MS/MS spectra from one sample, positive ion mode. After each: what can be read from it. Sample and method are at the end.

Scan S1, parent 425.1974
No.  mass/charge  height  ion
1  57.0704  5  C4H9+
2  85.0669  5
3  147.0518  6
4  203.0835  5  C16H11+
5  219.0783  5  C16H11O+
6  231.0827  8  C17H11O+
7  248.0791  5
8  249.0930  7  C17H13O2+
9  259.0762  11
10  260.0828  7
11  263.1082  24  C18H15O2+
12  265.0950  11
13  276.0795  11
14  277.0878  17  C18H13O3+
15  291.1013  45  C19H15O3+
16  293.0795  16  C18H13O4+
17  308.1031  13
18  323.1297  100  C20H19O4+
Interpretation: Ion C25H29O6+, likely [M+H]+ of C25H28O6; structure open. (p = 0.70). Observed at 283 s.

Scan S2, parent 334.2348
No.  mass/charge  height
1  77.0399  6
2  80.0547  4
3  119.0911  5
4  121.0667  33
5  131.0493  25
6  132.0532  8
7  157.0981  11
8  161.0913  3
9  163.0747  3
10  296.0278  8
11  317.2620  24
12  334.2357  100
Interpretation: Tentative composition C18H33NNaO3+. This ion alone may not settle the call. Observed at 285 s.

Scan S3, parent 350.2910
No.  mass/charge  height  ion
1  45.0380  2
2  58.0695  2
3  70.0674  1
4  72.0804  1
5  79.0531  1
6  88.0780  2
7  107.0538  1
8  121.1000  1
9  132.1024  18  C6H14NO2+
10  135.0691  1
11  136.1135  2
12  146.1188  2  C7H16NO2+
13  147.1150  1
14  206.1407  2  C9H20NO4+
15  258.2419  42  C15H32NO2+ (loss of C3H8O3)
16  258.2695  2
17  279.2235  3
18  350.2888  100  precursor
Interpretation: Tentative composition C18H40NO5+. (p = 0.58). Observed at 298 s.
Ranked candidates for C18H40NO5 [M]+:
CCCCCCCCCC[N+](CCO)(CC(O)CO)CC(O)CO (in silico) 0.15
something else 0.85

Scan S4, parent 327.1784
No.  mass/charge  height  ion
1  77.0390  5  C6H5+
2  80.9752  6
3  98.9842  39
4  111.0827  2
5  119.0903  2
6  121.1010  2
7  152.0623  9
8  161.0985  2
9  168.0580  2
10  177.0587  2
11  215.0241  5
12  228.0954  1
13  233.0109  3
14  251.0514  4
15  264.1260  2
16  283.0836  2
17  292.2030  2
18  327.1764  100  precursor
Interpretation: Tentative composition C15H28NaO6+. This ion alone may not settle the call. (p = 0.85). Observed at 294 s.

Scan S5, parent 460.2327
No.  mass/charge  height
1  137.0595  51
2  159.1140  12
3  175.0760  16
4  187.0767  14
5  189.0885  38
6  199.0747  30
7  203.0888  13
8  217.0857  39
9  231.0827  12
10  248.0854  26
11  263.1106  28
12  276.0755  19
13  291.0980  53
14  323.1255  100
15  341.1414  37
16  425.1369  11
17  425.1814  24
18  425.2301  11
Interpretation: The ion is C25H34NO7+. Observed at 307 s.

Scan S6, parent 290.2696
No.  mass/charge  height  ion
1  43.0597  2
2  57.0742  2
3  69.0350  2
4  70.0662  6  C4H8N+
5  85.1036  3
6  88.0760  10  C4H10NO+
7  102.0921  8  C5H12NO+
8  228.2326  60  C14H30NO+ (loss of C2H6O2)
9  230.8890  3
10  272.2595  7  C16H34NO2+ (loss of H2O)
11  290.2684  100  precursor
Interpretation: Ion C16H36NO3+, likely [M+H]+ of C16H35NO3; structure open. (p = 0.79). Observed at 290 s.
Ranked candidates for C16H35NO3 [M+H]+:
N,N-bis(2-hydroxyethyl)dodecan-1-amine oxide, CCCCCCCCCCCC[N+]([O-])(CCO)CCO 0.23
2-[decyl-[2-(2-hydroxyethoxy)ethyl]amino]ethanol, CCCCCCCCCCN(CCO)CCOCCO 0.21
1-[bis(2-hydroxyethyl)amino]dodecan-2-ol, CCCCCCCCCCC(O)CN(CCO)CCO 0.05
something else 0.51

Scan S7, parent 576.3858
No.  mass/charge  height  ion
1  86.0969  3  C5H12N+
2  110.0704  8  C5H8N3+
3  178.1334  4  C10H16N3+
4  199.1818  4  C11H23N2O+
5  223.1526  5
6  227.1725  3
7  237.1309  5  C6H17N6O4+
8  251.1458  4
9  332.2037  5  C12H26N7O4+
10  346.2218  3
11  350.2194  10  C17H28N5O3+
12  364.2292  4  C13H30N7O5+
13  435.3036  4
14  463.3023  12
15  477.3143  10  C24H41N6O4+ (loss of C5H9NO)
16  491.2968  4  C24H39N6O5+ (loss of C5H11N)
17  548.3897  10  C28H50N7O4+ (loss of CO)
18  576.3867  100  precursor
Interpretation: Tentative composition C29H50N7O5+. (p = 0.58). Observed at 304 s.

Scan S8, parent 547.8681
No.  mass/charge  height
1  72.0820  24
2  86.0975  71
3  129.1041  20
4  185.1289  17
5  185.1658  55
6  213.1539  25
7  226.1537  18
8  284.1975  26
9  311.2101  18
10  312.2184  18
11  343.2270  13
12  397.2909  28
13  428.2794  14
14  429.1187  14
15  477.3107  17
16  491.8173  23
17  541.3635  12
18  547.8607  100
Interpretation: Small ions: 86.0975 C5H12N+, 72.0820 C4H10N+. Commonly read as 86.0975 (leucine or isoleucine immonium), though other structures fit. Observed at 284 s.

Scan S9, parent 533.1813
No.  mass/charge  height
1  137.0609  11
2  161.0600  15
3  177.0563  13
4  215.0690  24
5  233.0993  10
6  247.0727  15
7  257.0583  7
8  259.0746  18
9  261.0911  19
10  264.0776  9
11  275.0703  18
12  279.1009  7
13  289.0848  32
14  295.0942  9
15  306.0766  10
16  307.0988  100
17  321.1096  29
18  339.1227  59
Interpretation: Formula candidates: C31H25N4O5+ (score 0.14, explains 100%). Observed at 294 s.

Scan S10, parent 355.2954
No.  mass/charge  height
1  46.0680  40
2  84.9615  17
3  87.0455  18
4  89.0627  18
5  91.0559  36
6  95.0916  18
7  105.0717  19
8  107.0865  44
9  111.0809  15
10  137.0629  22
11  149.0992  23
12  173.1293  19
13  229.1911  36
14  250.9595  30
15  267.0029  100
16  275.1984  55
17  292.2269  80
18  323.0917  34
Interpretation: Small ions: 107.0865 C8H11+, 87.0455 C4H7O2+. Observed at 283 s.

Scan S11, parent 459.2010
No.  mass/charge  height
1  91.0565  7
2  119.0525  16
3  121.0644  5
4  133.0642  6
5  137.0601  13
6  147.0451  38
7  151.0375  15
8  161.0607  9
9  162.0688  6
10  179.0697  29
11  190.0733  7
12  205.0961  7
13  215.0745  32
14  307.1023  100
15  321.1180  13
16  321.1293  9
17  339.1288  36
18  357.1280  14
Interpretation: Tentative composition C25H31O8+. This ion alone may not settle the call. Some main peaks are unassigned, so the spectrum may be mixed. Observed at 297 s.

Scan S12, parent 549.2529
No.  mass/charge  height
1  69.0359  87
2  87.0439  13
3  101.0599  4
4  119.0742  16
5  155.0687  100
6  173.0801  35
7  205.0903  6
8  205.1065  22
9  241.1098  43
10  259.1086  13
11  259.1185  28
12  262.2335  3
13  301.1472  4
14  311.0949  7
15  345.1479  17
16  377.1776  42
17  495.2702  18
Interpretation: Tentative composition C25H41O13+. This scan alone may not settle the call. Observed at 302 s.

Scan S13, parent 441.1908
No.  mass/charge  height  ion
1  137.0603  89  C8H9O2+
2  151.0410  11
3  175.0704  10
4  187.0794  10
5  189.0528  18  C11H9O3+
6  203.0699  16  C12H11O3+
7  215.0677  27
8  219.0801  12  C16H11O+
9  261.0917  10  C18H13O2+
10  279.0981  16
11  307.0952  15  C19H15O4+
12  307.1095  11  C23H15O+
13  308.1147  9
14  311.1279  21  C19H19O4+
15  321.1114  16  C20H17O4+
16  339.1246  100  C20H19O5+
17  357.1349  26  C20H21O6+ (loss of C5H8O)
18  441.1926  16  precursor
Interpretation: Ion C25H29O7+, likely [M+H]+ of C25H28O7; structure open. This scan alone may not settle the call. (p = 0.76). Observed at 295 s.
Ranked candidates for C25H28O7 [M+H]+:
COc1cc(C2Oc3c(OC)cc(C=CC=O)cc3C2COC(=O)CC(C)C)ccc1O 0.31
something else 0.69

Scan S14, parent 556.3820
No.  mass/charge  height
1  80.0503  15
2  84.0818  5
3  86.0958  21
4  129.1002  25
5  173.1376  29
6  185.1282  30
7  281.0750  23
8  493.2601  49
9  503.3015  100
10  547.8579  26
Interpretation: Small ions: 86.0958 C5H12N+, 84.0818 C5H10N+, 80.0503 C5H6N+. Commonly read as 86.0958 (leucine or isoleucine immonium), though other structures fit. Observed at 285 s.

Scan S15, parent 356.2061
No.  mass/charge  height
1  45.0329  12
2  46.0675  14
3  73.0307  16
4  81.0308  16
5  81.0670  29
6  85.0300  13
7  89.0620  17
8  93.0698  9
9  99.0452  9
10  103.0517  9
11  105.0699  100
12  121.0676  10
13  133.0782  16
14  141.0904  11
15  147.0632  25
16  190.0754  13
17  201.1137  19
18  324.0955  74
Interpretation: Small ions: 85.0300 C4H5O2+, 45.0329 C2H5O+. Observed at 285 s.

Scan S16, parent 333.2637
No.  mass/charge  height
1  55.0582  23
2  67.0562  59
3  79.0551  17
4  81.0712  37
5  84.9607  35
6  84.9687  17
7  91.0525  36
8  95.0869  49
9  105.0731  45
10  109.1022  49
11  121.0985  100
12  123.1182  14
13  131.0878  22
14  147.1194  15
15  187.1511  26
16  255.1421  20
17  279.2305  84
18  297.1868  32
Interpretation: Tentative composition C18H37O5+. Some main peaks are unassigned, so the spectrum may be mixed. Observed at 295 s.

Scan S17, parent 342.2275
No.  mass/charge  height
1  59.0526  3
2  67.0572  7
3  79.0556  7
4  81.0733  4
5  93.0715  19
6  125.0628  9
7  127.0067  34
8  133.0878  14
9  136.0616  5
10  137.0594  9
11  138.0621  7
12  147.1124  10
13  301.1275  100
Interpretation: Small ions: 93.0715 C7H9+, 79.0556 C6H7+. Observed at 298 s.

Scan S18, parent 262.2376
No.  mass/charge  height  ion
1  41.0423  3
2  43.0580  4
3  56.0516  4
4  57.0718  4
5  58.0686  2
6  74.0608  4  C3H8NO+
7  88.0762  46  C4H10NO+
8  118.0874  8  C5H12NO2+
9  122.0807  7  C4H12NO3+
10  214.2164  87  C13H28NO+ (loss of CH4O2)
11  244.2291  5  C14H30NO2+ (loss of H2O)
12  262.2368  100  precursor
Interpretation: Tentatively N,N-bis(2-hydroxyethyl)decan-1-amine oxide, CCCCCCCCCC[N+]([O-])(CCO)CCO or a related isomer (C14H31NO3, [M+H]+). (p = 0.63). Observed at 302 s.
Ranked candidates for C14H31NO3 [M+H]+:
N,N-bis(2-hydroxyethyl)decan-1-amine oxide, CCCCCCCCCC[N+]([O-])(CCO)CCO 0.63
something else 0.37

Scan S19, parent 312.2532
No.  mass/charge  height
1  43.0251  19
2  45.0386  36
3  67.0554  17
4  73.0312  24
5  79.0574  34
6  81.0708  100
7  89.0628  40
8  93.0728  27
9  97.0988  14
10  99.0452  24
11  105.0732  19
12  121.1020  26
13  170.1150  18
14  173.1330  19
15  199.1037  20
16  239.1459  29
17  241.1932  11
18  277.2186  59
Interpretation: The ion is C16H35NNaO3+. This ion alone may not settle the call. Some main peaks are unassigned, so the spectrum may be mixed. Observed at 291 s.

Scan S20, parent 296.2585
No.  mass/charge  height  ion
1  45.0388  33
2  67.0556  38  C5H7+
3  73.0293  93  C3H5O2+
4  79.0520  30
5  80.0518  27
6  81.0687  40  C6H9+
7  87.0456  24  C4H7O2+
8  89.0598  100
9  95.0863  62  C7H11+
10  101.0946  26  C6H13O+
11  107.0839  26
12  109.0967  31
13  133.0981  44
14  145.1217  61  C8H17O2+
15  147.1169  46  C11H15+
16  149.0236  49
17  196.1224  24
18  251.1937  40
Interpretation: Tentative composition C18H34NO2+. (p = 0.86). Observed at 291 s.

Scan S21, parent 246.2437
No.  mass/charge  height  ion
1  41.0429  3
2  42.0362  2
3  43.0576  4
4  44.0543  2
5  57.0732  3
6  67.0613  1
7  70.0665  8  C4H8N+
8  88.0769  12  C4H10NO+
9  102.0935  4
10  106.0884  9
11  202.2112  3
12  228.2313  15  C14H30NO+ (loss of H2O)
13  246.2441  100  precursor
Interpretation: The ion is C14H32NO2+. This scan alone may not settle the call. (p = 0.97). Observed at 290 s.
Ranked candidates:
2-[decyl(2-hydroxyethyl)amino]ethanol, CCCCCCCCCCN(CCO)CCO as [M+H]+ 0.47
Myristic acid, CCCCCCCCCCCCCC(=O)O as [M+NH4]+ 0.15
2-[2-hydroxyethyl(8-methylnonyl)amino]ethanol, CC(C)CCCCCCCN(CCO)CCO as [M+H]+ 0.03
something else 0.35

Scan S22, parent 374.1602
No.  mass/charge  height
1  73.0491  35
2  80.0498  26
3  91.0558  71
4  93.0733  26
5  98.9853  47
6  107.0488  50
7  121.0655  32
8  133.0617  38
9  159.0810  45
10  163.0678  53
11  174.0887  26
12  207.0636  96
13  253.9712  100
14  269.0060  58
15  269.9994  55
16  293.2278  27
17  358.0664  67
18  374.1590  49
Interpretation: Tentative composition C20H24NO6+. This scan alone may not settle the call. Some main peaks are unassigned, so the spectrum may be mixed. Observed at 307 s.

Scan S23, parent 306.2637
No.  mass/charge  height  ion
1  45.0370  2
2  56.0522  1
3  57.0718  1
4  58.0672  2
5  72.0822  1
6  74.0614  1
7  86.0612  1
8  88.0765  16  C4H10NO+
9  104.0698  2  C4H10NO2+
10  122.0801  1
11  132.1019  6  C6H14NO2+
12  162.1113  2  C7H16NO3+
13  166.1051  3
14  214.2163  38  C13H28NO+ (loss of C3H8O3)
15  226.2193  2
16  258.2436  17  C15H32NO2+ (loss of CH4O2)
17  288.2555  3  C16H34NO3+ (loss of H2O)
18  306.2639  100  precursor
Interpretation: Tentative composition C16H36NO4+. (p = 0.89). Observed at 301 s.
Ranked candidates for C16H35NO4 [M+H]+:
3-[decyl(2,3-dihydroxypropyl)amino]propane-1,2-diol, CCCCCCCCCCN(CC(O)CO)CC(O)CO 0.09
CCCCCCCCCC[N+]([O-])(CCO)CCOCCO (in silico) 0.06
something else 0.85

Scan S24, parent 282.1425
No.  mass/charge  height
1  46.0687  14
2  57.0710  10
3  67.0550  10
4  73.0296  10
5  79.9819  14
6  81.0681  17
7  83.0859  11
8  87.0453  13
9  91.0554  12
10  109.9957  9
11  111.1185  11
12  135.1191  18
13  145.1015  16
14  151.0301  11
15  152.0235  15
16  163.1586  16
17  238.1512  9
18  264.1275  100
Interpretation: Small ions: 87.0453 C4H7O2+, 83.0859 C6H11+, 73.0296 C3H5O2+, 67.0550 C5H7+, 57.0710 C4H9+. Observed at 293 s.

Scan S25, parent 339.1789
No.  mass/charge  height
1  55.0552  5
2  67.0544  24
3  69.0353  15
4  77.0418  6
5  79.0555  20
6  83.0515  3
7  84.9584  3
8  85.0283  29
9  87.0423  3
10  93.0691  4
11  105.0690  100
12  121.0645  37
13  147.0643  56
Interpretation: Formula candidates: C18H27O6+ (score 0.57, explains 78%). The first would be C18H26O6 as [M+H]+. Under C18H27O6+: fragment formulas: 147.0643 C6H11O4+, 121.0645 C8H9O+, 105.0690 C8H9+, 85.0283 C4H5O2+, 79.0555 C6H7+, 67.0544 C5H7+, 55.0552 C4H7+. Observed at 286 s.

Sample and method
Source given for the study: unidentified soil organisms
Mass spectrometer: TripleTOF 5600
Method: positive mode, TripleTOF 5600
Material: soil
Project: Nitrogen deposition soil samples
